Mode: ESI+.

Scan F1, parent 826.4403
> 33 % at m/z 71.0855 [C5H11+] 97.0283 [C5H5O2+] 97.0647 [C6H9O+] 99.0803 [C6H11O+] 115.0752 [C6H11O2+] 127.0387 [C6H7O3+].
8–33 % at m/z 69.0334 [C4H5O+] 69.0699 [C5H9+] 81.0334 [C5H5O+] 85.0283 [C4H5O2+] 99.0440 [C5H7O2+] 109.0283 [C6H5O2+] 131.0701 [C6H11O3+] 133.0858 [C6H13O3+] 145.0493 [C6H9O4+] 187.0598 [C8H11O5+] 243.1224 [C12H19O5+] 259.1172 [C12H19O6+] 277.1279 [C12H21O7+] 285.1330 [C14H21O6+].
≤ 8 % at m/z 71.0491 [C4H7O+] 113.0595 [C6H9O2+].
Interpretation: Best ion formula, uncertain: C38H68NO18+. This ion alone may not settle the call. (p = 0.61). Retention 388 s.

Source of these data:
Species: Alternaria
MS platform: Q Exactive
Extract: ethyl acetate
Method: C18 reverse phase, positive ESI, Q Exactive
Time: 3 weeks
Material: fungal culture extract
Dataset: Chemical and Genetic Fungal Diversity
